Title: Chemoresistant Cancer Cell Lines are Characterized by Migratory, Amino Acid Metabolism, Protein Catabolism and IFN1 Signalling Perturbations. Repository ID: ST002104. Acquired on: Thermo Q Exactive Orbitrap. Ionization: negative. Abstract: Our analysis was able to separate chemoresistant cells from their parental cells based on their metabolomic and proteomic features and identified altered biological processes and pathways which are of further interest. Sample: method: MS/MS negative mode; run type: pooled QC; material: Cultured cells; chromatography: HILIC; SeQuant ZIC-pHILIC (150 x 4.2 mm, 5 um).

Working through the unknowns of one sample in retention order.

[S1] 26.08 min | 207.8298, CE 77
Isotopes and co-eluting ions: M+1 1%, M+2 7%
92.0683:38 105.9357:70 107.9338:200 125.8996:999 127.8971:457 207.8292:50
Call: Reads as inorganic or metal-containing ion. (p = 0.80)

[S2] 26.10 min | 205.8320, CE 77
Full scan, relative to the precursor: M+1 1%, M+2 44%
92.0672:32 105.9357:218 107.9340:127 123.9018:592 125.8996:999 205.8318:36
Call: Reads as inorganic or metal-containing ion. (p = 0.80)

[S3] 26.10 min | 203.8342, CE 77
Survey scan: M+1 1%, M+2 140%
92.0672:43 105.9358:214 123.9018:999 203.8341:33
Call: Reads as inorganic or metal-containing ion. (p = 0.80)

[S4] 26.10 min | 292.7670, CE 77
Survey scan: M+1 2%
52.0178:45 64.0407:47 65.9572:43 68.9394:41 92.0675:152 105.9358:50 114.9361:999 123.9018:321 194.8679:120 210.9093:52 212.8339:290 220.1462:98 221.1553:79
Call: Reads as inorganic or metal-containing ion. (p = 0.80)

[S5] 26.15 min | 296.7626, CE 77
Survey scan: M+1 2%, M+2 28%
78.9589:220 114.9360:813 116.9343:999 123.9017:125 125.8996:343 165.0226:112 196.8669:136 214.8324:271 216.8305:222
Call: Reads as inorganic or metal-containing ion. (p = 0.80)

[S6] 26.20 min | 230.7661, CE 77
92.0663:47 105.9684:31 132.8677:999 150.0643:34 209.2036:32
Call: Reads as inorganic or metal-containing ion. (p = 0.65)

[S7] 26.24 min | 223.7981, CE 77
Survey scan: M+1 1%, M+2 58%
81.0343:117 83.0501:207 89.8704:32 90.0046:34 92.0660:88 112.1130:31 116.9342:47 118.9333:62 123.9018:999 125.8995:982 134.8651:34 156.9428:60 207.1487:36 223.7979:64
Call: No confident match or formula.

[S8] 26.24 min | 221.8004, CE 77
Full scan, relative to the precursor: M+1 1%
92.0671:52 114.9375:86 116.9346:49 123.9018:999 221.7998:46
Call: Reads as inorganic or metal-containing ion. (p = 0.80)

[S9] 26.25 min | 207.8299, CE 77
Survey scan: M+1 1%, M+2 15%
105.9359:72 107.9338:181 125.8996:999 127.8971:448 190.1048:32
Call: Reads as inorganic or metal-containing ion. (p = 0.80)

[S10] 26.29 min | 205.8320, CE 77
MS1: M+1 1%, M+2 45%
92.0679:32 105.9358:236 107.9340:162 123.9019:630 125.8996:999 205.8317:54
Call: Reads as inorganic or metal-containing ion. (p = 0.80)

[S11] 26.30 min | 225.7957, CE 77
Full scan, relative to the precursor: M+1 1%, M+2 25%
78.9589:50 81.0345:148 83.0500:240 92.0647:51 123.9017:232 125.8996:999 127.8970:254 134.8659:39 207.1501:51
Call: No confident match or formula.

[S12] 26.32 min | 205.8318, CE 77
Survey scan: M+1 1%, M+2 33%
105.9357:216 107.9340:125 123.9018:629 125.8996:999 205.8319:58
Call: Reads as inorganic or metal-containing ion. (p = 0.80)

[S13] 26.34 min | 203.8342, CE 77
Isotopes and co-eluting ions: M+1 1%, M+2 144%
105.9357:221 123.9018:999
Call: Reads as inorganic or metal-containing ion. (p = 0.80)

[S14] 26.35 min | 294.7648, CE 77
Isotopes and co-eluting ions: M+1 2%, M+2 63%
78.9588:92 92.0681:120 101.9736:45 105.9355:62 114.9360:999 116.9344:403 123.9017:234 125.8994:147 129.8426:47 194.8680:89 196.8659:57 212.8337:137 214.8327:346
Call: Reads as inorganic or metal-containing ion. (p = 0.80)

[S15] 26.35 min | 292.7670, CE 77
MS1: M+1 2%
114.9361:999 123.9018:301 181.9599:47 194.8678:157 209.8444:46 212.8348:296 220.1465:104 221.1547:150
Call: Reads as inorganic or metal-containing ion. (p = 0.80)

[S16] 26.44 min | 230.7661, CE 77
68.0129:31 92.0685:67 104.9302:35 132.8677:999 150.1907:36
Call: Reads as inorganic or metal-containing ion. (p = 0.65)

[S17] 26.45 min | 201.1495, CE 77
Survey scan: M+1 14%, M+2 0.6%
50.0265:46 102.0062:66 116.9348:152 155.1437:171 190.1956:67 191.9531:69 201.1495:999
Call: Tentative composition C11H21O3-.

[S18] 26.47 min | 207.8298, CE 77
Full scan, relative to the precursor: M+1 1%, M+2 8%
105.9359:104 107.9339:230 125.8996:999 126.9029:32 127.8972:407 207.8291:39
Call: Reads as inorganic or metal-containing ion. (p = 0.80)

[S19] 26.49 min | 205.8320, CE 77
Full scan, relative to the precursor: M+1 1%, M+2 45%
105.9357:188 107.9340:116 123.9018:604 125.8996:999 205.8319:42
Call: Reads as inorganic or metal-containing ion. (p = 0.80)

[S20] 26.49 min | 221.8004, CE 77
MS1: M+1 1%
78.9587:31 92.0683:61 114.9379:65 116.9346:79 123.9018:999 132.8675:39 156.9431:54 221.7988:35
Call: Reads as inorganic or metal-containing ion. (p = 0.80)

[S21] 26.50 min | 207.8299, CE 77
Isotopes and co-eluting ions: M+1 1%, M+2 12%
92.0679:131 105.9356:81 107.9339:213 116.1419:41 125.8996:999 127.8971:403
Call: Reads as inorganic or metal-containing ion. (p = 0.80)

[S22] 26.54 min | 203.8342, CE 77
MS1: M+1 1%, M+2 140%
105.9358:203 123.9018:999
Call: Reads as inorganic or metal-containing ion. (p = 0.80)
